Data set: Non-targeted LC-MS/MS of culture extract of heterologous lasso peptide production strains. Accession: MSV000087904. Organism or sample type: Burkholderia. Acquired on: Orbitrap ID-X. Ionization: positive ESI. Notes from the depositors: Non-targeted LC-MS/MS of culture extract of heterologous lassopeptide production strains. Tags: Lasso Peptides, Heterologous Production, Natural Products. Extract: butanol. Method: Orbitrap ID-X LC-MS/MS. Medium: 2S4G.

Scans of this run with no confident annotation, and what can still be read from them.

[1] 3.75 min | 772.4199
strong (>30%): 602.314 [C25H44N7O10+] 171.076 [C7H11N2O3+] 270.145 [C12H20N3O4+] 341.182 242.150 [C11H20N3O3+] 188.103 [C7H14N3O3+] 440.251
medium (5-30%): 412.256 511.287 483.292 772.416 [C33H58N9O12+ (precursor)] 313.187 143.081 [C6H11N2O2+] 398.204 370.209 86.060 [C4H8NO+] 327.166 584.304 [C25H42N7O9+] 655.340 [C28H47N8O10+] 485.235 568.309 315.167
Assignment: Likely formula C33H57N9O12 ([M+H]+, ion C33H58N9O12+). Confidence 0.81.

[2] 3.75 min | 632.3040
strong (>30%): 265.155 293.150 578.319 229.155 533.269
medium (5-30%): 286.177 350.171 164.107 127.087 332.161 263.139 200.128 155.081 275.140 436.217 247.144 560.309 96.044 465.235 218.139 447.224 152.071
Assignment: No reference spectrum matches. Formula: undetermined. Fragments with one fitting formula: 164.107 C10H14NO+, 155.081 C7H11N2O2+, 152.071 C8H10NO2+, 127.087 C6H11N2O+, 96.044 C5H6NO+.

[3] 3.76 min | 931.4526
strong (>30%): 456.248 189.087 [C7H13N2O4+] 743.376 155.082 [C7H11N2O2+] 268.167 727.365 725.365 931.456 [C46H60N12NaO8+ (precursor)] 272.125 539.285
medium (5-30%): 171.077 [C7H11N2O3+] 521.274 254.114 511.290 444.263 472.258 448.222 476.217 188.104 172.109 [C7H14N3O2+] 240.172 715.381
Assignment: Best ion formula, uncertain: C46H60N12NaO8+. Another ion of the same compound would help confirm this. Confidence 0.57.
